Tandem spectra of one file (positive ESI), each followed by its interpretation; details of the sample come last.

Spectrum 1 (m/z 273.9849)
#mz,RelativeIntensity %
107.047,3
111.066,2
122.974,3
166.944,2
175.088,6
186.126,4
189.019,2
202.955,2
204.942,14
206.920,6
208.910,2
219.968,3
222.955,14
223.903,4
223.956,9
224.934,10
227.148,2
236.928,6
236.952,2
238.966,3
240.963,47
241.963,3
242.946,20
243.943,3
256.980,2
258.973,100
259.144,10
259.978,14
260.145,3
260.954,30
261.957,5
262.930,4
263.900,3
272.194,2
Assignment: Reads as inorganic or metal-containing ion. It comes off at 7.8 min.

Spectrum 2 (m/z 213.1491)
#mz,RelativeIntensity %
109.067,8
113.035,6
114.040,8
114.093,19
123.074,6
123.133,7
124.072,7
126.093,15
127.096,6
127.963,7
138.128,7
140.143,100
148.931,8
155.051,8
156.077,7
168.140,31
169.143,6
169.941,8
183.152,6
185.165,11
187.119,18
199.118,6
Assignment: Low-mass fragments fit 140.143 C9H18N+. It comes off at 9.1 min.

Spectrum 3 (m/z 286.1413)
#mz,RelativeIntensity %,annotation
97.985,7,
109.025,7,
117.110,8,
130.067,100,C9H8N+
131.064,13,
135.028,6,
139.062,5,
139.130,8,
147.077,6,
152.036,9,
157.093,8,
173.986,6,
207.052,5,
209.122,5,
225.161,12,
228.123,6,
234.918,6,
249.127,6,
257.993,8,
266.912,6,
267.088,6,
268.065,8,
Assignment: Tentative composition C17H20NO3+. A better scan would help confirm this. It comes off at 9.1 min.

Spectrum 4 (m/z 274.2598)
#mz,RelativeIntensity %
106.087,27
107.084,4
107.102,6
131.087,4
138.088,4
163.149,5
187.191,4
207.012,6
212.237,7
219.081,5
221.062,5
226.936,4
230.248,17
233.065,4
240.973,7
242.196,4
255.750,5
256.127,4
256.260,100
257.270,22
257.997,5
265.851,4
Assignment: No confident match or formula. It comes off at 9.3 min.

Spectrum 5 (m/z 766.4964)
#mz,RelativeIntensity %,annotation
95.084,12,C7H11+
115.962,7,
119.046,8,
121.064,27,C8H9O+
131.066,12,
133.086,44,C6H13O3+
134.091,8,
147.079,19,C10H11O+
149.095,17,C10H13O+
159.115,8,C12H15+
163.114,7,
164.007,7,
165.090,18,C10H13O2+
167.107,11,C10H15O2+
175.093,11,
177.113,39,C8H17O4+
191.110,8,
193.124,9,C12H17O2+
218.118,7,C13H16NO2+
223.157,9,
247.206,55,C17H27O+
248.206,17,
273.223,17,C19H29O+
276.205,7,
291.233,100,C19H31O2+
292.237,7,
293.228,10,C22H29+
322.119,7,
335.263,15,
379.187,9,C24H27O4+
392.311,16,
554.037,7,
624.360,8,C29H54NO13+
624.453,8,C35H62NO8+
749.504,31,
750.513,9,
Assignment: Tentative composition C38H72NO14+. It comes off at 11.4 min.

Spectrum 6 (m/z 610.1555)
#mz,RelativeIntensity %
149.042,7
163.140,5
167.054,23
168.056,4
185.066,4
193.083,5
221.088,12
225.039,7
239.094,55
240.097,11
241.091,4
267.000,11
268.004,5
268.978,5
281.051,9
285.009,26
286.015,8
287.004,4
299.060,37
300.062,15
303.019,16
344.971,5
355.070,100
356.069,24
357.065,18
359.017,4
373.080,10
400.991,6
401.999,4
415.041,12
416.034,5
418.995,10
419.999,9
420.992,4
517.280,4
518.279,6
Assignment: Reads as siloxane background ion. It comes off at 12.0 min.

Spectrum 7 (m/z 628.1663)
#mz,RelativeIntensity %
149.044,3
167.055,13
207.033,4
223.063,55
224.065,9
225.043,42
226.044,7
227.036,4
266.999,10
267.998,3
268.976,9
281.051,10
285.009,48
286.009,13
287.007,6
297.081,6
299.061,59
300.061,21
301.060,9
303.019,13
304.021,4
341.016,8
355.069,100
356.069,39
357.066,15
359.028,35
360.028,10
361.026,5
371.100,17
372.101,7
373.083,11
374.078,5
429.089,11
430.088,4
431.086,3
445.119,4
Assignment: Reads as siloxane background ion. It comes off at 12.4 min.

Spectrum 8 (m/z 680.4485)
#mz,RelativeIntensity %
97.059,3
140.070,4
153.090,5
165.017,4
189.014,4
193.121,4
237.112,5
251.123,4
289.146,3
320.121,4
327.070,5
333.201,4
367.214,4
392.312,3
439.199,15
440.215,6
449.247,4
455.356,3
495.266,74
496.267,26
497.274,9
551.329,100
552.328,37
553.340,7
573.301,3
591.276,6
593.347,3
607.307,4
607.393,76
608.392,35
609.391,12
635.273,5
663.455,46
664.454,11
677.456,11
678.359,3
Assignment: Tentative formulas, best first: C34H67NO10P+, score 0.12. It comes off at 12.5 min.

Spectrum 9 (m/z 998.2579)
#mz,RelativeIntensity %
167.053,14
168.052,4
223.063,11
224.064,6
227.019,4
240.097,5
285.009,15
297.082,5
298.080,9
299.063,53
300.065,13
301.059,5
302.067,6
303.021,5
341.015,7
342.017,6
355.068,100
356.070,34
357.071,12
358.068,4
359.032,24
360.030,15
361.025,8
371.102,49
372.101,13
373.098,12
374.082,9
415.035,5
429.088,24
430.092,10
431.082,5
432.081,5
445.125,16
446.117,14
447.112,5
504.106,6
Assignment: Reads as siloxane background ion. It comes off at 12.8 min.

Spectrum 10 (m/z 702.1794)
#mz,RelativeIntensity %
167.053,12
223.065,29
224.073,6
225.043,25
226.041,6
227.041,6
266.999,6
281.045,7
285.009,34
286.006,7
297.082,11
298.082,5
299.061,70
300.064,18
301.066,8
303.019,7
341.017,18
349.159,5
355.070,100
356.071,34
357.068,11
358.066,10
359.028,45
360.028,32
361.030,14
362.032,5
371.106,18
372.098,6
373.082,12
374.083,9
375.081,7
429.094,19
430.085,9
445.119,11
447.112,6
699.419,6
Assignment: Reads as siloxane background ion. It comes off at 12.8 min.

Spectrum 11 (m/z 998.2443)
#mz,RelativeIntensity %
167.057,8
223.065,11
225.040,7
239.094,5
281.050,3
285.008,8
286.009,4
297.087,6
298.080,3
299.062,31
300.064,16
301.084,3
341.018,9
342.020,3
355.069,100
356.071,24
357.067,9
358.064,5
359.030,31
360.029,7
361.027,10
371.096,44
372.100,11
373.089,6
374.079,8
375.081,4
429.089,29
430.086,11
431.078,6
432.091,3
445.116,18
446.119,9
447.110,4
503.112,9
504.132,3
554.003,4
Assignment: Reads as siloxane background ion. It comes off at 13.3 min.

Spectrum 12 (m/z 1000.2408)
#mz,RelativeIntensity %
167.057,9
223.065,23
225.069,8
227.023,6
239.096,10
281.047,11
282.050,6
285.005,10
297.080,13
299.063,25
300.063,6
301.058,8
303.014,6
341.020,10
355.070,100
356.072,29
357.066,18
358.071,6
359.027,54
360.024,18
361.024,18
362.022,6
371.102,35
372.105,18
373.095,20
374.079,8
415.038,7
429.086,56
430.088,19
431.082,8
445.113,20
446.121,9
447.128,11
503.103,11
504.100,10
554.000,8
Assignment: Reads as siloxane background ion. It comes off at 13.4 min.

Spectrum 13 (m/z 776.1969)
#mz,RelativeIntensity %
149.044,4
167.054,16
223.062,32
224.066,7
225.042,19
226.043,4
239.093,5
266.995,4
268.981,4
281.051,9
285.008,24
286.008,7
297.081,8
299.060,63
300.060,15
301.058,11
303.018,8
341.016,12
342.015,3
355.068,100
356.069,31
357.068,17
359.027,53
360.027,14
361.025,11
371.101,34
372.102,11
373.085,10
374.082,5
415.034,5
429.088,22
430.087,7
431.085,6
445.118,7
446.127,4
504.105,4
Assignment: Reads as siloxane background ion. It comes off at 13.4 min.

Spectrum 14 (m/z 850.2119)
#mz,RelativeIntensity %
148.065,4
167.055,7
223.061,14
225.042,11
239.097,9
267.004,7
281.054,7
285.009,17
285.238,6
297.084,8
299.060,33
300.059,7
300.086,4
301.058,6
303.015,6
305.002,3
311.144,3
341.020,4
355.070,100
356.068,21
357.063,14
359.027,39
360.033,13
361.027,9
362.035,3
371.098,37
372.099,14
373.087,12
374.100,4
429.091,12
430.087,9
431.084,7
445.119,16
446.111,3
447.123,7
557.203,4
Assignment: Reads as siloxane background ion. It comes off at 13.5 min.

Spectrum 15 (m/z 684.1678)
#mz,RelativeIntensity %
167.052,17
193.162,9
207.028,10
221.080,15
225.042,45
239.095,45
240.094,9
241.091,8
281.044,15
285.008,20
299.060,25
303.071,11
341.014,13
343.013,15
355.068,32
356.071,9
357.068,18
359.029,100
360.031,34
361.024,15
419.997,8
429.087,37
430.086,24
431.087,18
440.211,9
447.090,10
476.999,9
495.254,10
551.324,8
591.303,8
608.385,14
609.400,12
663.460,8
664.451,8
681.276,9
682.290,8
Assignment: Reads as siloxane background ion. It comes off at 13.6 min.

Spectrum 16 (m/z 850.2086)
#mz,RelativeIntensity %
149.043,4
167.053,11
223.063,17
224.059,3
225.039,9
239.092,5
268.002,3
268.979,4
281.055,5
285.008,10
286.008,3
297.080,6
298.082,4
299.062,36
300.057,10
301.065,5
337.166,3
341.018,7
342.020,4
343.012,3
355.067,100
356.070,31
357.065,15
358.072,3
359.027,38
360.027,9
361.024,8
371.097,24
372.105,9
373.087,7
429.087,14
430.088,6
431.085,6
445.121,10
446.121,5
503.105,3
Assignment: Reads as siloxane background ion. It comes off at 14.1 min.

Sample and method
Study organism: Colostethus panamansis
Mass spectrometer: maXis
Study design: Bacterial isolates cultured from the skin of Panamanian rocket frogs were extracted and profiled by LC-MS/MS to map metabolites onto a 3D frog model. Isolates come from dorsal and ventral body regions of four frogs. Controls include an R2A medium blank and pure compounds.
This injection: extract: ethyl acetate; setting: ventral skin; medium: R2A broth
Data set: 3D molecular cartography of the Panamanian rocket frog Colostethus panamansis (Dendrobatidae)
